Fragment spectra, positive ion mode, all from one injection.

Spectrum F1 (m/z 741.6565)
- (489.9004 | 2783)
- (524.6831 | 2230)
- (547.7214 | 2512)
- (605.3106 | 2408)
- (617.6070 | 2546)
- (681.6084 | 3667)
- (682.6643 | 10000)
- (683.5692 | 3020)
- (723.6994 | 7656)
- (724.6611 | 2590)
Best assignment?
Tentative composition C44H89N2O4S+. Another ion of the same compound would help confirm this. Retention 1632 s.

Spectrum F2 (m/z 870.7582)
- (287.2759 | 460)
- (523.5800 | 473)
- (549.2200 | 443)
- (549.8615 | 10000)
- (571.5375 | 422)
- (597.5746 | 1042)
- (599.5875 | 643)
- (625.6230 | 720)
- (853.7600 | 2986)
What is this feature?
Tentative composition C55H100NO6+. Some main peaks are unassigned, so the spectrum may be mixed. Retention 1634 s.

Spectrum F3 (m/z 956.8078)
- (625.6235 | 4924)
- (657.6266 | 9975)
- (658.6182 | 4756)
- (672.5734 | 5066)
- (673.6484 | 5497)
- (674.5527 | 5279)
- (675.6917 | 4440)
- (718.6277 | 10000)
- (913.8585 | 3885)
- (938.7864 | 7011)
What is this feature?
Tentative composition C63H106NO5+. Another ion of the same compound would help confirm this. Retention 1634 s.

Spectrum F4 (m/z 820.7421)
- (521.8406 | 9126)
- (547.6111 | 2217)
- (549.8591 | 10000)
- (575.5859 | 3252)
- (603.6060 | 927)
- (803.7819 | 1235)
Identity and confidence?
The ion is C51H98NO6+. A better scan would help confirm this. Some main peaks are unassigned, so the spectrum may be mixed. Retention 1636 s.

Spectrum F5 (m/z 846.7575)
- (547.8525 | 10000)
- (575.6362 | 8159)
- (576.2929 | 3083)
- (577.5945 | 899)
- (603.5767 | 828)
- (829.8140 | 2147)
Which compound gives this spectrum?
Tentative composition C53H100NO6+. Some main peaks are unassigned, so the spectrum may be mixed. Retention 1636 s.

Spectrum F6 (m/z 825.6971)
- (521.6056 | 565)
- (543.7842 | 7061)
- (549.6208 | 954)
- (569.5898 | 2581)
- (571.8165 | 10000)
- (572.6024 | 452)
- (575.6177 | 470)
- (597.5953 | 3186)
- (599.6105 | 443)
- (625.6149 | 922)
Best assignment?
The ion is C51H94NaO6+. A better scan would help confirm this. Some main peaks are unassigned, so the spectrum may be mixed. Retention 1637 s.

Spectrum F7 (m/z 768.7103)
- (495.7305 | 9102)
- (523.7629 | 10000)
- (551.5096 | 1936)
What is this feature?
Tentative composition C47H94NO6+. Some main peaks are unassigned, so the spectrum may be mixed. Retention 1638 s.

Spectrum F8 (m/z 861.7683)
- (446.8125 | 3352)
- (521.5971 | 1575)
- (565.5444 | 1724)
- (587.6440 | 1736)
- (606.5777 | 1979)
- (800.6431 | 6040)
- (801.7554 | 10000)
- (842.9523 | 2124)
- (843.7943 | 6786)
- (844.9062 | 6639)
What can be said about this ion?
The ion is C53H101N2O6+. Another ion of the same compound would help confirm this. Retention 1638 s.

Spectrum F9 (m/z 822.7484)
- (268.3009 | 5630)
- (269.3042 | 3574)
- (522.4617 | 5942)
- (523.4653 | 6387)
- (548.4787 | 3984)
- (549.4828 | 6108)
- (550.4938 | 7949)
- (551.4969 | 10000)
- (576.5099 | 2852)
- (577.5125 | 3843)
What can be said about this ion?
Tentative composition C51H98NO6+. The selected precursor is its M+2 isotope peak. Retention 1640 s.

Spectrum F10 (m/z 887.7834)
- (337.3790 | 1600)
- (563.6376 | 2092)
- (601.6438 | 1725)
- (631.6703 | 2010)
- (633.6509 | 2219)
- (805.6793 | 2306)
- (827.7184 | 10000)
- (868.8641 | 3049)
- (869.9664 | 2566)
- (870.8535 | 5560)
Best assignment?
The ion is C55H103N2O6+. Another ion of the same compound would help confirm this. Retention 1642 s.

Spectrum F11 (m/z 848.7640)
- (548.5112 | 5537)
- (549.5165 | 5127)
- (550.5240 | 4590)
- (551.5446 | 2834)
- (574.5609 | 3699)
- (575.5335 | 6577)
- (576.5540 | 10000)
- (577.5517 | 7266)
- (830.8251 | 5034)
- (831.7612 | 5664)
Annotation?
Tentative composition C53H100NO6+. The selected precursor is its M+2 isotope peak. Retention 1644 s.

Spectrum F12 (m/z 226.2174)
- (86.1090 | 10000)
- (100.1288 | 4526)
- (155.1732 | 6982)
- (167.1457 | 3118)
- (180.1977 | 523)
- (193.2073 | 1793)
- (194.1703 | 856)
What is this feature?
Tentative composition C14H28NO+. Some main peaks are unassigned, so the spectrum may be mixed. Retention 1645 s.

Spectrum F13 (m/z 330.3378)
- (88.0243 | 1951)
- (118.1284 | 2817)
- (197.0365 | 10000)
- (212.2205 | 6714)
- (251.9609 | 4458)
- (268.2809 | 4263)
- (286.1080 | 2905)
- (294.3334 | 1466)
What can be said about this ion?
Tentative composition C20H44NO2+. Some main peaks are unassigned, so the spectrum may be mixed. Retention 1650 s.

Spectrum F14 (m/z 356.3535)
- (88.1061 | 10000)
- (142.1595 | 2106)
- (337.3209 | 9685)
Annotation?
The ion is C22H46NO2+. Retention 1653 s.

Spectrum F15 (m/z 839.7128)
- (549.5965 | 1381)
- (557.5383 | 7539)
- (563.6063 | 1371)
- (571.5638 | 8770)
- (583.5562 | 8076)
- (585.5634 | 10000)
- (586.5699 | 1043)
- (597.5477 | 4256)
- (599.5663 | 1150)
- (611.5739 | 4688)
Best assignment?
Tentative composition C52H96NaO6+. Another ion of the same compound would help confirm this. Retention 1655 s.

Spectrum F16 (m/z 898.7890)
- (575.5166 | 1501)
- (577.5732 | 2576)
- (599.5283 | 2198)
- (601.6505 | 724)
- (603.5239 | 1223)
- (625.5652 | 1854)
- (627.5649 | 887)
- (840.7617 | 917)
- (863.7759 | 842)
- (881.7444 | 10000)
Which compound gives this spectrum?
Tentative composition C57H104NO6+. Retention 1656 s.

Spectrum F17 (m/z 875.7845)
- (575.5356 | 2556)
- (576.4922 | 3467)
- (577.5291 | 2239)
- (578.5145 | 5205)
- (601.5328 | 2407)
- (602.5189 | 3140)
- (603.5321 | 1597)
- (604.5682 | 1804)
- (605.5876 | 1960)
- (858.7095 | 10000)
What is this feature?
Tentative composition C54H103N2O6+. Another ion of the same compound would help confirm this. Retention 1656 s.

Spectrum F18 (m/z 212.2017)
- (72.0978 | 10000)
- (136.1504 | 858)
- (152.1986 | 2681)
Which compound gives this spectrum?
Tentative composition C13H26NO+. Some main peaks are unassigned, so the spectrum may be mixed. Retention 1659 s.

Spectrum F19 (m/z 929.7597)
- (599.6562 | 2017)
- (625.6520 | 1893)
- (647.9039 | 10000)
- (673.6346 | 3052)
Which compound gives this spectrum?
The ion is C59H102NaO6+. A better scan would help confirm this. Retention 1661 s.

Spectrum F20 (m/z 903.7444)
- (573.5422 | 835) <C42H69+>
- (577.5732 | 768) <C42H73+>
- (599.5686 | 6005)
- (619.5517 | 626)
- (621.5610 | 5713)
- (625.5691 | 574)
- (647.5644 | 10000) <C41H75O5+>
- (649.5536 | 496) <C42H74NaO3+>
What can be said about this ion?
Likely formula C57H100O6 ([M+Na]+, ion C57H100NaO6+). A better scan would help confirm this. Estimated probability 0.90. Retention 1662 s.

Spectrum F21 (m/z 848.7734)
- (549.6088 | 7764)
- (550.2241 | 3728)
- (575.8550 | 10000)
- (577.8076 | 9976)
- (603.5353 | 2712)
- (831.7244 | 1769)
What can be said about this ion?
Tentative composition C53H102NO6+. A better scan would help confirm this. Some main peaks are unassigned, so the spectrum may be mixed. Retention 1664 s.

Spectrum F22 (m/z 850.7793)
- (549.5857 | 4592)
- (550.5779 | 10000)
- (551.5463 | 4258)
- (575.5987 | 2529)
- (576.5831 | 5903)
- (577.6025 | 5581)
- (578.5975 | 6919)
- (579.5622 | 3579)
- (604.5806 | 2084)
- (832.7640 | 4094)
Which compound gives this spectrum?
Tentative composition C53H102NO6+. The selected precursor is its M+2 isotope peak. Retention 1666 s.

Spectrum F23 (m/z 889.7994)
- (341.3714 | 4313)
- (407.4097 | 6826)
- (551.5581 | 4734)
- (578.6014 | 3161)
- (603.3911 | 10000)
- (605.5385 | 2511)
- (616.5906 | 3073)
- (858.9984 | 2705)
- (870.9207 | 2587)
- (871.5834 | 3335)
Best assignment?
Tentative composition C55H105N2O6+. Another ion of the same compound would help confirm this. Retention 1667 s.

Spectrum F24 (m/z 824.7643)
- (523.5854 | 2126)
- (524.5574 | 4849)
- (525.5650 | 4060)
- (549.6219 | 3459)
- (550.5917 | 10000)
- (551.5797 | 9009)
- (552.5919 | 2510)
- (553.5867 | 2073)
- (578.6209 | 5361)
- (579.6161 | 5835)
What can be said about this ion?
Tentative composition C51H100NO6+. The selected precursor is its M+2 isotope peak. Retention 1667 s.

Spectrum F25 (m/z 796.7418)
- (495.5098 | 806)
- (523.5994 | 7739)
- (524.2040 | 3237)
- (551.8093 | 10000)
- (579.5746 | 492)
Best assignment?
Tentative composition C49H98NO6+. Some main peaks are unassigned, so the spectrum may be mixed. Retention 1668 s.

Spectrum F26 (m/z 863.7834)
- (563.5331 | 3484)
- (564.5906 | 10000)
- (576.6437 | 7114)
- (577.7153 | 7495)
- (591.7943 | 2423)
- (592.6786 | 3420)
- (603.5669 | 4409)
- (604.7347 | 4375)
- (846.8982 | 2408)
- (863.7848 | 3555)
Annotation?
Tentative composition C53H103N2O6+. Another ion of the same compound would help confirm this. Retention 1669 s.

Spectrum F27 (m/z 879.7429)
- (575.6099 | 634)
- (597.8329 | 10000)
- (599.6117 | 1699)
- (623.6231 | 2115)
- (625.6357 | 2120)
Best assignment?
The ion is C55H100NaO6+. A better scan would help confirm this. Retention 1671 s.

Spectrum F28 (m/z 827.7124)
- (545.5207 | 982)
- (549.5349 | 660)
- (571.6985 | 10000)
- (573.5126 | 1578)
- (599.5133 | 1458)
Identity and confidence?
Tentative composition C51H96NaO6+. A better scan would help confirm this. Retention 1672 s.

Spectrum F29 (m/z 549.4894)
- (121.0577 | 461)
- (123.0882 | 541)
- (135.0905 | 692)
- (137.0728 | 459)
- (211.1787 | 482)
- (219.2182 | 1049)
- (237.2037 | 2969)
- (239.2188 | 1320)
- (311.2646 | 485)
- (313.3123 | 10000) <C20H41O2+>
Annotation?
Tentative composition C35H65O4+. Estimated probability 0.66. Retention 1674 s.

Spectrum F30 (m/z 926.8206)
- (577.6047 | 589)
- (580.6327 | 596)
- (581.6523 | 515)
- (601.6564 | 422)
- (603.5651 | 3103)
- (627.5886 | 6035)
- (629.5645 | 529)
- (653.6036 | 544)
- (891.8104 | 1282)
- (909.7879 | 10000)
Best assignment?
Tentative composition C59H108NO6+. Retention 1677 s.

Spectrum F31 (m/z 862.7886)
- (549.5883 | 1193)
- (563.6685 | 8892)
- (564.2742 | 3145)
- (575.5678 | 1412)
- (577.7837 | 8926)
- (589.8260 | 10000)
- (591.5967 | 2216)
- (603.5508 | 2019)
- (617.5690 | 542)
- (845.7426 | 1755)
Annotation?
Tentative composition C54H104NO6+. A better scan would help confirm this. Retention 1678 s.

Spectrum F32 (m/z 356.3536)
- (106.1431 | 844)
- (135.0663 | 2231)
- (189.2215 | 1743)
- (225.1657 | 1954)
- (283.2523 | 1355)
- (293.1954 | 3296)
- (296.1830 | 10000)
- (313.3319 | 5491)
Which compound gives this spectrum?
The ion is C22H46NO2+. Retention 1680 s.

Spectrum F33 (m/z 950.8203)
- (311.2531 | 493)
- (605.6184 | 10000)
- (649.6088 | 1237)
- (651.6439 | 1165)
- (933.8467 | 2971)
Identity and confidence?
Tentative composition C61H108NO6+. Retention 1681 s.

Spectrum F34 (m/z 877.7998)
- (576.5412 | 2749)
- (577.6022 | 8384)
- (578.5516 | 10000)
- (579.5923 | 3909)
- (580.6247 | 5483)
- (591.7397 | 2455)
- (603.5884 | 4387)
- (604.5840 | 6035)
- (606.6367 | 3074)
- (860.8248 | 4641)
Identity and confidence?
Tentative composition C54H105N2O6+. A better scan would help confirm this. Retention 1682 s.

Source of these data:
Source: Homo sapiens
Instrument: LTQ Orbitrap Velos
Sample: strain: HEK293T; treatment: viral protein NSP13 plasmid; time: 48 h; material: cells
Data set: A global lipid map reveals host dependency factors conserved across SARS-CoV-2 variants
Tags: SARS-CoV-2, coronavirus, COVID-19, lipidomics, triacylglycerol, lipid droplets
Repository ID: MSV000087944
